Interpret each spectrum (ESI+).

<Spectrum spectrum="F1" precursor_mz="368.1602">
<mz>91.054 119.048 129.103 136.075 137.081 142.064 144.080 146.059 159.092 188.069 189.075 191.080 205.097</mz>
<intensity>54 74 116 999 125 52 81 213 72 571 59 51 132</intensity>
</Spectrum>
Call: Likely YW dipeptide, NC(Cc1ccc(O)cc1)C(=O)NC(Cc1c[nH]c2ccccc12)C(=O)O or a close isomer (C20H21N3O4, [M+H]+). Class: Carboxylic acids and derivatives. Confidence 0.74. Retention 185 s.
Structure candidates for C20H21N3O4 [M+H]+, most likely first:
- YW dipeptide, NC(Cc1ccc(O)cc1)C(=O)NC(Cc1c[nH]c2ccccc12)C(=O)O 74%
- other 26%
Peak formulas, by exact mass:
- m/z 91.054 C7H7+
- m/z 119.048 C8H7O+
- m/z 136.075 C8H10NO+
- m/z 142.064 C10H8N+
- m/z 144.080 C10H10N+
- m/z 146.059 C9H8NO+
- m/z 159.092 C10H11N2+
- m/z 188.069 C11H10NO2+
- m/z 191.080 C10H11N2O2+
- m/z 205.097 C16H13+

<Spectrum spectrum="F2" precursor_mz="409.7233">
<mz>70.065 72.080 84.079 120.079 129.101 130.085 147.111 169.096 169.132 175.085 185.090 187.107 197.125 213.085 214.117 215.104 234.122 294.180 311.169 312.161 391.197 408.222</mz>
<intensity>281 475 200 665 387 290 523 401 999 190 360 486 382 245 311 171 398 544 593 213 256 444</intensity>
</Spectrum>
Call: By mass alone: 84.079 C5H10N+, 72.080 C4H10N+, 70.065 C4H8N+. Retention 194 s.

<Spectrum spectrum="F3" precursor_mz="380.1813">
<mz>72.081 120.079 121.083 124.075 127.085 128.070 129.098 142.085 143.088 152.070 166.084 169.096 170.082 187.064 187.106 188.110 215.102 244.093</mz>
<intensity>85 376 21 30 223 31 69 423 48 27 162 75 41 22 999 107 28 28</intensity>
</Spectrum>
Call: [M+H]+ of C18H25N3O6; a weak lead is Asp-Val-Phe, CC(C)C(NC(=O)C(N)CC(=O)O)C(=O)NC(Cc1ccccc1)C(=O)O or something close to it. Confidence 0.69. Retention 195 s.
Structure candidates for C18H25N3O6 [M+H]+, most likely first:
- Asp-Val-Phe, CC(C)C(NC(=O)C(N)CC(=O)O)C(=O)NC(Cc1ccccc1)C(=O)O 69%
- other 31%
Peak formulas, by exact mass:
- m/z 72.081 C4H10N+
- m/z 120.079 C8H10N+
- m/z 127.085 C6H11N2O+
- m/z 142.085 C7H12NO2+
- m/z 166.084 C9H12NO2+
- m/z 169.096 C8H13N2O2+
- m/z 187.106 C8H15N2O3+

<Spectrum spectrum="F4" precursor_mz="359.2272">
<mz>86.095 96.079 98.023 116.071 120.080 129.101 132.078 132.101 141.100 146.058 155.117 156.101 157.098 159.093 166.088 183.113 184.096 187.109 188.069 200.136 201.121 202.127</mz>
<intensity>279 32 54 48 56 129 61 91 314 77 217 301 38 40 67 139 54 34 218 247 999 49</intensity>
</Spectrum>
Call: [M+H]+ of C16H30N4O5; a weak lead is Asn-Ile-Leu, CCC(C)C(NC(=O)C(N)CC(N)=O)C(=O)NC(CC(C)C)C(=O)O or something close to it. Confidence 0.52. Retention 209 s.
Peak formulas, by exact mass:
- m/z 86.095 C5H12N+
- m/z 98.023 C4H4NO2+
- m/z 116.071 C5H10NO2+
- m/z 120.080 C8H10N+
- m/z 129.101 C6H13N2O+
- m/z 132.078 C9H10N+
- m/z 132.101 C6H14NO2+
- m/z 141.100 C7H13N2O+
- m/z 155.117 C8H15N2O+
- m/z 156.101 C8H14NO2+
- m/z 184.096 C9H14NO3+
- m/z 188.069 C11H10NO2+
- m/z 200.136 C9H18N3O2+
- m/z 201.121 C9H17N2O3+

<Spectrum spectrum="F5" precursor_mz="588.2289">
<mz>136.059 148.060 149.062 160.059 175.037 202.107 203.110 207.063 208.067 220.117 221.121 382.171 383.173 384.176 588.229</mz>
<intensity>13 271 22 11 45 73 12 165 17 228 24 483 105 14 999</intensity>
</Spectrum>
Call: Best ion formula, uncertain: C27H34N5O10+. Confidence 0.54. Retention 209 s.
Structure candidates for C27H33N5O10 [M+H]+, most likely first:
- COc1cc(C=CC(=O)OCC2OC(OCC(C)=CCNc3ncnc4nc[nH]c34)C(O)C(O)C2O)cc(OC)c1O (in silico) 10%
- other 90%
Peak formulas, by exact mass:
- m/z 175.037 C10H7O3+
- m/z 588.229 precursor

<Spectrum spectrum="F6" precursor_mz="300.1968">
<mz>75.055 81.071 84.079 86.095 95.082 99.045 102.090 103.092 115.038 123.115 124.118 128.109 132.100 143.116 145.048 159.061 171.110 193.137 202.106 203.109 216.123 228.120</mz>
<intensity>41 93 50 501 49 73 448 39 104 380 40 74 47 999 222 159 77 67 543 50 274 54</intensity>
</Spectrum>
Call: By mass alone: 99.045 C5H7O2+, 86.095 C5H12N+. Retention 210 s.

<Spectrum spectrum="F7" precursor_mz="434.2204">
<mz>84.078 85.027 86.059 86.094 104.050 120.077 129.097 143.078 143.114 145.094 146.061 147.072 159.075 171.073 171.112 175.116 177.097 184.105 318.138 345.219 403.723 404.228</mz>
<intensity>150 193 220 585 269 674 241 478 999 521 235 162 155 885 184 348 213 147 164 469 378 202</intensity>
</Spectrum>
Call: By mass alone: 86.094 C5H12N+, 86.059 C4H8NO+. Retention 213 s.

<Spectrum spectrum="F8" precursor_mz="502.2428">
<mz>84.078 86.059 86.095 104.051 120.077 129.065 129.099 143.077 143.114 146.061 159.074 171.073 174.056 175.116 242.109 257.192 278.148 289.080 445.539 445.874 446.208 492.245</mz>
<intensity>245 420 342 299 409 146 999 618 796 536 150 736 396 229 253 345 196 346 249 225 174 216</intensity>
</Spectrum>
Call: By mass alone: 86.095 C5H12N+, 86.059 C4H8NO+. Retention 214 s.

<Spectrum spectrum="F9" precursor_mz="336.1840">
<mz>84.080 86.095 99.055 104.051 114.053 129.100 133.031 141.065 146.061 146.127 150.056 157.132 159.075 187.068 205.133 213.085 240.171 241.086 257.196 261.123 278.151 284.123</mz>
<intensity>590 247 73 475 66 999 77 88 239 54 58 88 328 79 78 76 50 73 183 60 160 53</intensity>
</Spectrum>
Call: By mass alone: 146.127 C6H16N3O+, 99.055 C4H7N2O+, 86.095 C5H12N+, 84.080 C5H10N+. Retention 215 s.

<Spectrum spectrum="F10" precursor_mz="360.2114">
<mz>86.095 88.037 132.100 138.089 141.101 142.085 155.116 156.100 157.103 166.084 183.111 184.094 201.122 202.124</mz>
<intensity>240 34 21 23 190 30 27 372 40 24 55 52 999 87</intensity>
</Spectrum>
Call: [M+H]+ of C16H29N3O6; a weak lead is Asp-Leu-Ile, CCC(C)C(NC(=O)C(CC(C)C)NC(=O)C(N)CC(=O)O)C(=O)O or something close to it. Class: Polypeptides. Confidence 0.51. Retention 216 s.
Structure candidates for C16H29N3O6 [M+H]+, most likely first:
- Asp-Ile-Ile, CCC(C)C(NC(=O)C(NC(=O)C(N)CC(=O)O)C(C)CC)C(=O)O 11%
- Asp-Leu-Ile, CCC(C)C(NC(=O)C(CC(C)C)NC(=O)C(N)CC(=O)O)C(=O)O 8%
- Asp-Leu-Leu, CC(C)CC(NC(=O)C(CC(C)C)NC(=O)C(N)CC(=O)O)C(=O)O 7%
- Asp-Ile-Leu, CCC(C)C(NC(=O)C(N)CC(=O)O)C(=O)NC(CC(C)C)C(=O)O 7%
- other 67%
Peak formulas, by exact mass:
- m/z 86.095 C5H12N+
- m/z 141.101 C7H13N2O+
- m/z 156.100 C8H14NO2+
- m/z 183.111 C9H15N2O2+
- m/z 184.094 C9H14NO3+
- m/z 201.122 C9H17N2O3+

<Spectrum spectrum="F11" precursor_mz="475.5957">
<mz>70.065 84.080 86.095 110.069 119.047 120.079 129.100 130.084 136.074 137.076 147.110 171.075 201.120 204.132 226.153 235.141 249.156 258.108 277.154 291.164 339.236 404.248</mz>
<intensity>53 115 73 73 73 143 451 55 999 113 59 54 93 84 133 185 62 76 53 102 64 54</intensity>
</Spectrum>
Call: By mass alone: 147.110 C6H15N2O2+, 86.095 C5H12N+, 84.080 C5H10N+, 70.065 C4H8N+. Retention 222 s.

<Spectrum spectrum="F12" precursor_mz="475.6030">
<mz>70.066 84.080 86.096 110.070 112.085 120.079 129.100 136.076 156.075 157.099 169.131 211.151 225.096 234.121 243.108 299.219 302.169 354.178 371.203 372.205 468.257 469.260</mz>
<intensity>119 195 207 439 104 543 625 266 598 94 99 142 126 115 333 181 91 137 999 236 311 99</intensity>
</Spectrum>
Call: By mass alone: 86.096 C5H12N+, 84.080 C5H10N+, 70.066 C4H8N+. Retention 225 s.

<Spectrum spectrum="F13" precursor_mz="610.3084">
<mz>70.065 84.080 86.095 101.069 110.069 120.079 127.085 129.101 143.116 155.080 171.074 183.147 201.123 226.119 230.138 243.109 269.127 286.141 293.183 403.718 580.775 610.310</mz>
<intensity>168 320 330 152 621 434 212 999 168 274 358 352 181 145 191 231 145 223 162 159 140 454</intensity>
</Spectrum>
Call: By mass alone: 101.069 C4H9N2O+, 86.095 C5H12N+, 84.080 C5H10N+, 70.065 C4H8N+. Retention 226 s.

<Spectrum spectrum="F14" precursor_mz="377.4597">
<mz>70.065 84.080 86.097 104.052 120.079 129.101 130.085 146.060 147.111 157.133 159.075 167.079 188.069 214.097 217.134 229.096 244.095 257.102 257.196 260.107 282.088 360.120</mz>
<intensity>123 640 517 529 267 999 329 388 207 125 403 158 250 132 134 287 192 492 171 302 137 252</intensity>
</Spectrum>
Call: By mass alone: 86.097 C5H12N+, 84.080 C5H10N+, 70.065 C4H8N+. Retention 227 s.

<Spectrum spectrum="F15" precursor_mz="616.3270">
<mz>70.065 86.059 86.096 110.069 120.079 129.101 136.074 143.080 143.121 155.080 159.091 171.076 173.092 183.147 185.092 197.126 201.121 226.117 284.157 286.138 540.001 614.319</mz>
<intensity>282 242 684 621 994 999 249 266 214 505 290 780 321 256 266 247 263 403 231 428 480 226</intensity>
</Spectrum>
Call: By mass alone: 86.096 C5H12N+, 86.059 C4H8NO+, 70.065 C4H8N+. Retention 227 s.

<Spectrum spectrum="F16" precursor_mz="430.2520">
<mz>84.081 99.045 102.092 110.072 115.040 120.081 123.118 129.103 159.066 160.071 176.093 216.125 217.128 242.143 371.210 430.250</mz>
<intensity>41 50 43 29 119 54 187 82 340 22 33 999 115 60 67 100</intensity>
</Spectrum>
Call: C20H36N3O7+; most likely C20H35N3O7 as [M+H]+. No structure assigned. Class: Fatty Acyls. This scan alone may not settle the call. Confidence 0.89. Retention 229 s.
Structure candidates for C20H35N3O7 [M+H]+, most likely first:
- CCCCCCCC(=O)NC(COC1OC(CO)C(O)C(O)C1O)Cc1cnc[nH]1 (in silico) 18%
- other 82%
Peak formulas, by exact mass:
- m/z 84.081 C5H10N+
- m/z 102.092 C5H12NO+
- m/z 430.250 precursor

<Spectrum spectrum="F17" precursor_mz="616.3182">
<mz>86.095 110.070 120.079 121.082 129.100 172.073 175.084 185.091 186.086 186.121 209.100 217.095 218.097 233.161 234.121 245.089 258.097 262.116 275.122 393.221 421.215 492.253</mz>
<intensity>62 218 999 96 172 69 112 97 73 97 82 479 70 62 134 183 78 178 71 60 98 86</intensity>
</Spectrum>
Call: By mass alone: 86.095 C5H12N+. Retention 231 s.

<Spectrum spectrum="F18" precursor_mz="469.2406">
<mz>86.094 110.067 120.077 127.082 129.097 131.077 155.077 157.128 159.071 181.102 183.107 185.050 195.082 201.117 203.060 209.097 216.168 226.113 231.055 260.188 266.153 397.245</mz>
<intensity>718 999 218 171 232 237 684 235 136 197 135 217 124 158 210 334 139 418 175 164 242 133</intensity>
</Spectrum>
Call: Best ion formula, uncertain: C25H33N4O5+. This scan alone may not settle the call. Retention 232 s.

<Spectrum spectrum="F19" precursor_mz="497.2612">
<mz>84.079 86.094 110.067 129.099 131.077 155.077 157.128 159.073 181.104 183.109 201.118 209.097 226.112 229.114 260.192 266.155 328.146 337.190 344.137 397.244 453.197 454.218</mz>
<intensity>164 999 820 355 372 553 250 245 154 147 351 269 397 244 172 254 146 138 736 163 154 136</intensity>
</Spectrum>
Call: Best ion formula, uncertain: C22H41O12+. This scan alone may not settle the call. Some main peaks are unassigned, so the spectrum may be mixed. Retention 234 s.

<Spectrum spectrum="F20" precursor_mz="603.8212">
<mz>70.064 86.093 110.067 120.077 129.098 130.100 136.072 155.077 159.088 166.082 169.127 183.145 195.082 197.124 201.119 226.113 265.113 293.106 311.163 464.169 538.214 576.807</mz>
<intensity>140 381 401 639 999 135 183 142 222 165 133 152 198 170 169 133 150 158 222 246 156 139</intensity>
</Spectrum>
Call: Mass differences fit HCN to 576.807. By mass alone: 70.064 C4H8N+. Retention 235 s.

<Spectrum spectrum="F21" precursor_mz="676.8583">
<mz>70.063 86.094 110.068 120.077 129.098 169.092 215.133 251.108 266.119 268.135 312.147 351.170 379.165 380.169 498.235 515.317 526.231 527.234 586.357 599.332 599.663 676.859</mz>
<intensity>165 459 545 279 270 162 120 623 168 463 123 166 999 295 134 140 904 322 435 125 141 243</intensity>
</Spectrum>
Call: By mass alone: 86.094 C5H12N+, 70.063 C4H8N+. Retention 236 s.

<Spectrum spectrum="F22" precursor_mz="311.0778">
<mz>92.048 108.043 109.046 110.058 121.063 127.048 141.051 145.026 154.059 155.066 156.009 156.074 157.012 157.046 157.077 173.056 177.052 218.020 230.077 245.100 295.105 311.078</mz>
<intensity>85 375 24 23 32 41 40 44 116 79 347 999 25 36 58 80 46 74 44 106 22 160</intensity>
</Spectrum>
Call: [M+H]+ of C12H14N4O4S, probably Sulfadimethoxine, COc1cc(NS(=O)(=O)c2ccc(N)cc2)nc(OC)n1. Confidence 0.78. Retention 242 s.
Structure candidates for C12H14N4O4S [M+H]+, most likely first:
- Sulfadimethoxine, COc1cc(NS(=O)(=O)c2ccc(N)cc2)nc(OC)n1 78%
- sulphamoprine, COc1cc(OC)nc(NS(=O)(=O)c2ccc(N)cc2)n1 9%
- Sulfadoxine, COc1ncnc(NS(=O)(=O)c2ccc(N)cc2)c1OC 5%
- other 8%
Peak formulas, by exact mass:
- m/z 92.048 C6H6N+ (*c1ccc(N)cc1)
- m/z 108.043 C6H6NO+
- m/z 127.048 C5H7N2O2+
- m/z 154.059 C6H8N3O2+ (*Nc1cc(OC)nc(OC)n1)
- m/z 156.009 C6H6NO2S+ (*S(=O)(=O)c1ccc(N)cc1)
- m/z 156.074 C6H10N3O2+ (*Nc1cc(OC)nc(OC)n1)
- m/z 177.052 C10H9O3+
- m/z 218.020 C6H8N3O4S+ (*S(=O)(=O)Nc1cc(OC)nc(OC)n1)
- m/z 245.100 C12H13N4O2+ (H2O2S lost)
- m/z 311.078 precursor

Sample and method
Source given for the study: food metagenome
Acquired on: maXis
This injection: material: food; method: C18 reverse phase, positive ESI, maXis Impact HD; extract: ethanol-water
Project: GFOP - Food - Plate1-26;28
Keywords: Food, Global FoodOmics, GFOP, Beverage
Accession: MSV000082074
